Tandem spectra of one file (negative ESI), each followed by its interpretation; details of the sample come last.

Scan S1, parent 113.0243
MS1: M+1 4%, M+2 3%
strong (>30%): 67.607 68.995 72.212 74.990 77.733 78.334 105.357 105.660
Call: Composition C5H5O3-; not identified further. This scan alone may not settle the call. Much of the strong signal is not assigned to this ion. RT = 5.6 min Collision energy 35.

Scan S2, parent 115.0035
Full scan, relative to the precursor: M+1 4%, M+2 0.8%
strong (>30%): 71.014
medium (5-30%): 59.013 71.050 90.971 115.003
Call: Fragment formulas: 71.014 C3H3O2-, 59.013 C2H3O2-. [M-H]- of C4H4O4; best candidate, uncertain: Fumaric acid, O=C(O)C=CC(=O)O. Estimated probability 0.53. RT = 5.6 min Collision energy 35.
Structure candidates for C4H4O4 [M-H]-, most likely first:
- Fumaric acid, O=C(O)C=CC(=O)O (53%)
- something else (47%)

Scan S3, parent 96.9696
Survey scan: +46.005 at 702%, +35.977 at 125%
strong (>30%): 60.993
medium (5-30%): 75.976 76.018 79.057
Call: Likely formula CH3ClO3 ([M-H]-, ion CH2ClO3-). This scan alone may not settle the call. Estimated probability 0.78. RT = 5.6 min Collision energy 35.
Structure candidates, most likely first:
- chloromethanetriol, OC(O)(O)Cl as [M-H]- (25%)
- Carbonic acid, O=C(O)O as [M+Cl]- (12%)
- something else (63%)

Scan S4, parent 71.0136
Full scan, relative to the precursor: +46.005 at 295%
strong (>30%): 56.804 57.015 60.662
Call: Composition C3H3O2-; not identified further. May be an in-source fragment. Much of the strong signal is not assigned to this ion. RT = 5.6 min Collision energy 35.

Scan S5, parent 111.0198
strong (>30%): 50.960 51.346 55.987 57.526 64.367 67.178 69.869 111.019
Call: Tentative composition C4H3N2O2-. This scan alone may not settle the call. Much of the strong signal is not assigned to this ion. The spectrum may be mixed. RT = 5.6 min Collision energy 35.

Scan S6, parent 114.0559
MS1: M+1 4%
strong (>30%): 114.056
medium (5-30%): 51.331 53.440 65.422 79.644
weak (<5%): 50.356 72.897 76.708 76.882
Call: Composition C5H8NO2-; not identified further. This scan alone may not settle the call. RT = 5.6 min Collision energy 35.

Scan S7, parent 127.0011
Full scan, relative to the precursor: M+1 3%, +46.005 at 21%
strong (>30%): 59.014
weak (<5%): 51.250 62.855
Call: Likely formula C3H6O4 ([M+Na-2H]-, ion C3H4NaO4-). This ion alone may not settle the call. Estimated probability 0.78. RT = 5.7 min Collision energy 35.

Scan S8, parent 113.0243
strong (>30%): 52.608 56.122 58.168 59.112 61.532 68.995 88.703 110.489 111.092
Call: Composition C5H5O3-; not identified further. This scan alone may not settle the call. Much of the strong signal is not assigned to this ion. The spectrum may be mixed. RT = 5.7 min Collision energy 35.

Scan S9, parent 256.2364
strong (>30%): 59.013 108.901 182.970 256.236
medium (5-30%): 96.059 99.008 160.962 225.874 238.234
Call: Composition C16H31O2-; not identified further. What was isolated is the M+1 isotope of that ion. The spectrum may be mixed. RT = 5.7 min Collision energy 35.

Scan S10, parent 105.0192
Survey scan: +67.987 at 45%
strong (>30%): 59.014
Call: Composition C3H5O4-; not identified further. This scan alone may not settle the call. Estimated probability 0.98. RT = 5.7 min Collision energy 35.

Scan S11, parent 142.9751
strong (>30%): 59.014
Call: Tentative composition C2H4ClO5-. This ion alone may not settle the call. Estimated probability 0.83. The spectrum may be mixed. RT = 5.7 min Collision energy 35.

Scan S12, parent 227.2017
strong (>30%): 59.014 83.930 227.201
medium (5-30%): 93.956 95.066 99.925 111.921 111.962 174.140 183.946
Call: Likely formula C14H28O2 ([M-H]-, ion C14H27O2-). The spectrum may be mixed. RT = 5.7 min Collision energy 35.

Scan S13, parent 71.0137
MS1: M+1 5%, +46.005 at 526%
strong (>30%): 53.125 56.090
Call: Tentative composition C3H3O2-. May be an in-source fragment. Much of the strong signal is not assigned to this ion. RT = 5.7 min Collision energy 35.

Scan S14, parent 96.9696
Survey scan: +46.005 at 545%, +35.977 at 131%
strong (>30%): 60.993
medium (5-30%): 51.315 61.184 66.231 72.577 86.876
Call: Tentative composition CH2ClO3-. This scan alone may not settle the call. Estimated probability 0.88. RT = 5.7 min Collision energy 35.
Structure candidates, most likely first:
- Carbonic acid, O=C(O)O as [M+Cl]- (20%)
- chloromethanetriol, OC(O)(O)Cl as [M-H]- (8%)
- something else (72%)

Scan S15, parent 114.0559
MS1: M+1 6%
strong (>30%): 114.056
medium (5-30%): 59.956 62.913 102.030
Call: Tentative composition C5H8NO2-. This scan alone may not settle the call. RT = 5.7 min Collision energy 35.

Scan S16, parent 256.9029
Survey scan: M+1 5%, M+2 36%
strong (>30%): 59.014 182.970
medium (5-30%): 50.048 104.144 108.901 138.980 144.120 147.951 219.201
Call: Likely inorganic or metal-containing ion. Estimated probability 0.80. RT = 5.7 min Collision energy 35.

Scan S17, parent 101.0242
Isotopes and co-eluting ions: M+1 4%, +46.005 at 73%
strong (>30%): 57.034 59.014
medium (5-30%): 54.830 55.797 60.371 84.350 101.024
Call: Main product ions: 59.014 C2H3O2-, 57.034 C3H5O-. Likely formula C4H6O3 ([M-H]-, ion C4H5O3-). Estimated probability 0.85. RT = 5.7 min Collision energy 35.
Structure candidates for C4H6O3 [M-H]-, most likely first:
- 3-hydroxybut-3-enoic Acid, C=C(O)CC(=O)O (10%)
- 3,3-dihydroxycyclobutan-1-one, O=C1CC(O)(O)C1 (5%)
- something else (85%)

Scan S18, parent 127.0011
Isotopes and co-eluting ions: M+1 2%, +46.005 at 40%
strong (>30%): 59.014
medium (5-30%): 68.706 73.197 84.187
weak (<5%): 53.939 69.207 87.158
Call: Tentative composition C3H4NaO4-. This ion alone may not settle the call. Estimated probability 0.76. RT = 5.7 min Collision energy 35.

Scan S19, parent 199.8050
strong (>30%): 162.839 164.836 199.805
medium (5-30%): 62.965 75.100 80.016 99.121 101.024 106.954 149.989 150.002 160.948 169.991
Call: Likely inorganic or metal-containing ion. Estimated probability 0.80. RT = 5.8 min Collision energy 35.

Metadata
Organism: Vibrio cholerae
Instrument: Thermo Fusion Orbitrap
Material: bacterial cells
Genotype: wild type
Strain: N16961 background
Method: hilic neg
Sample: sample source: Bacterial origin
Data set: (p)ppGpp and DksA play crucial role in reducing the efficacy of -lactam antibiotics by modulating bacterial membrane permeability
